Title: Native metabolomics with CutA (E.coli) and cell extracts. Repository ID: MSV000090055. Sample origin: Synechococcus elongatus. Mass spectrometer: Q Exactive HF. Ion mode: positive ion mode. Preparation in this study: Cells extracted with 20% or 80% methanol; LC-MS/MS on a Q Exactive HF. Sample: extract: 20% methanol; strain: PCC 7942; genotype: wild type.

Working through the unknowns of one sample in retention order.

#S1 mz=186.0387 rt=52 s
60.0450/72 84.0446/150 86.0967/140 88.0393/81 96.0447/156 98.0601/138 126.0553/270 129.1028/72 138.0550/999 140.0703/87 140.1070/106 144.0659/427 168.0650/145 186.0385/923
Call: Low-mass fragments fit 138.0550 C7H8NO2+, 126.0553 C6H8NO2+, 98.0601 C5H8NO+, 96.0447 C5H6NO+, 88.0393 C3H6NO2+, 84.0446 C4H6NO+.

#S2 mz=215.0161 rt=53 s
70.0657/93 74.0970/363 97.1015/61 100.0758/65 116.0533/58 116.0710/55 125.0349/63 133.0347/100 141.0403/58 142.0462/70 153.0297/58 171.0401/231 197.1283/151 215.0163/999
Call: No confident match or formula.

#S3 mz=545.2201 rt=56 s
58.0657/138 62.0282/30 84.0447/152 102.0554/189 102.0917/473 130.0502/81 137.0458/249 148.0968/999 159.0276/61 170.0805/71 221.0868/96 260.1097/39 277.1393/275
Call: Low-mass fragments fit 148.0968 C6H14NO3+, 137.0458 C5H5N4O+, 130.0502 C5H8NO3+, 102.0917 C5H12NO+, 102.0554 C4H8NO2+, 84.0447 C4H6NO+. Tentative formulas, best first: C21H33N6O11+, score 0.22.

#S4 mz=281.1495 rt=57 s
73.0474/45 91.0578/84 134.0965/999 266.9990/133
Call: Likely formula C14H20N2O4 ([M+H]+, ion C14H21N2O4+). Class: Carboxylic acids and derivatives. Confidence 0.73.
Candidates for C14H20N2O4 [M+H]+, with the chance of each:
CNC(Cc1ccccc1)C(=O)NC(C(=O)O)C(C)O (0.14)
2-[[4-(dimethylamino)phenyl]methylamino]pentanedioic acid, CN(C)c1ccc(CNC(CCC(=O)O)C(=O)O)cc1 (0.07)
other (0.79)

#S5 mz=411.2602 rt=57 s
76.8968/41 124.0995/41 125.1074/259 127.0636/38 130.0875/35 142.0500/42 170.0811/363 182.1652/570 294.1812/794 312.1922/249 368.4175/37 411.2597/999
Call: Fragments: 294.1812 C15H24N3O3+, 182.1652 C10H20N3+. Best ion formula, uncertain: C20H35N4O5+. Confidence 0.85.

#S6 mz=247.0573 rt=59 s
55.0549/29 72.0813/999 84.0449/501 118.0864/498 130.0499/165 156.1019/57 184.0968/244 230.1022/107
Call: Low-mass fragments fit 130.0499 C5H8NO3+, 118.0864 C5H12NO2+, 84.0449 C4H6NO+. Tentative formulas, best first: C9H15N2O2S2+, score 0.15.

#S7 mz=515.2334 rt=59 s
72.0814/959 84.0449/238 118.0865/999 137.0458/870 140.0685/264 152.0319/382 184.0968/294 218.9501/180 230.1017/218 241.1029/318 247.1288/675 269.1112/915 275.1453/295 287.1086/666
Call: Tentatively gamma-glutamylvaline, CC(C)C(NC(=O)CCC(N)C(=O)O)C(=O)O (C10H18N2O5, [2M+Na]+). This ion alone may not settle the call. Confidence 0.50.

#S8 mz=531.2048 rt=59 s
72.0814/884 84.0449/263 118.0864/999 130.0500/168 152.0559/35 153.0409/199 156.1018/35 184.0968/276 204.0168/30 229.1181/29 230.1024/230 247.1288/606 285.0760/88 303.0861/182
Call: Low-mass fragments fit 130.0500 C5H8NO3+, 118.0864 C5H12NO2+, 84.0449 C4H6NO+.

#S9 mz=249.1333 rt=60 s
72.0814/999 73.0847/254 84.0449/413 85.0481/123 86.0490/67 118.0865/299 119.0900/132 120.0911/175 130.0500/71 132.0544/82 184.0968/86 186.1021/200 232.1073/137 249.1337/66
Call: Neutral losses: NH3 to 232.1073, C5H7NO3 to 120.0911. Low-mass fragments fit 118.0865 C5H12NO2+, 84.0449 C4H6NO+.

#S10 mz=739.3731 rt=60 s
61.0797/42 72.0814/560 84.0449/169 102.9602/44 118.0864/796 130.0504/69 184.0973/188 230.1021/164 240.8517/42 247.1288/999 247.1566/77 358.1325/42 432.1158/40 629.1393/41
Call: Low-mass fragments fit 130.0504 C5H8NO3+, 118.0864 C5H12NO2+, 84.0449 C4H6NO+.

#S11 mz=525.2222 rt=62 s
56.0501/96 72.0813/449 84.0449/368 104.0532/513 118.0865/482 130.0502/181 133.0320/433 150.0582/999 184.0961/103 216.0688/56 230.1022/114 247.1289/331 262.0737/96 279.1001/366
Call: Low-mass fragments fit 130.0502 C5H8NO3+, 118.0865 C5H12NO2+, 84.0449 C4H6NO+, 72.0813 C4H10N+.

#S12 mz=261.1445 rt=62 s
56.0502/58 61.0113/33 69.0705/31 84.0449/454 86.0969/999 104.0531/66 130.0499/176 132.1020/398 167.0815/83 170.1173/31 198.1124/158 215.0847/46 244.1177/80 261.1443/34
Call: Neutral losses: C5H7NO3 to 132.1020. Tentatively 2-[[(4S)-4-amino-4-carboxybutanoyl]amino]hexanoic acid, CCCCC(NC(=O)CCC(N)C(=O)O)C(=O)O or a related isomer (C11H20N2O5, [M+H]+). Class: Carboxylic acids and derivatives. Confidence 0.51.
Candidates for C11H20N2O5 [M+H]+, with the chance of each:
gamma-Glutamylleucine, CC(C)CC(NC(=O)CCC(N)C(=O)O)C(=O)O (0.30)
gamma-Glu-Ile, CCC(C)C(NC(=O)CCC(N)C(=O)O)C(=O)O (0.15)
2-[[(4S)-4-amino-4-carboxybutanoyl]amino]hexanoic acid, CCCCC(NC(=O)CCC(N)C(=O)O)C(=O)O (0.08)
other (0.47)

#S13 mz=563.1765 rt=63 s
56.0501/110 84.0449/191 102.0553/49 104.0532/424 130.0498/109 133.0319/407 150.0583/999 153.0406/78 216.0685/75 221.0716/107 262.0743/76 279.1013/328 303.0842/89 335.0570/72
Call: Low-mass fragments fit 130.0498 C5H8NO3+, 84.0449 C4H6NO+.

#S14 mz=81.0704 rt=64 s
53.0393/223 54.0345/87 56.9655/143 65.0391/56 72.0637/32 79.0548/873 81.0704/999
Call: Neutral losses: C2H4 to 53.0393. Low-mass fragments fit 79.0548 C6H7+, 65.0391 C5H5+.

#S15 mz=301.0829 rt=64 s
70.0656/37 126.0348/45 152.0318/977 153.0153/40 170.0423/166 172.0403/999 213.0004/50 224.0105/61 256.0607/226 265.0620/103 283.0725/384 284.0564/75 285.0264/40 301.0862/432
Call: Neutral losses: H2O to 283.0725, 2 H2O to 265.0620, CH3NO to 256.0607, C5H7NO3 to 172.0403. Assigned ions: 283.0725 C10H16N2NaO4S+, 172.0403 C5H11NNaO2S+, 152.0318 C5H7NNaO3+. Tentatively gamma-Glutamylmethionine, CSCCC(NC(=O)CCC(N)C(=O)O)C(=O)O (C10H18N2O5S, [M+Na]+). Class: Carboxylic acids and derivatives. Confidence 0.63.
Candidates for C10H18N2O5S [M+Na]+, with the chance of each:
gamma-Glutamylmethionine, CSCCC(NC(=O)CCC(N)C(=O)O)C(=O)O (0.63)
other (0.37)
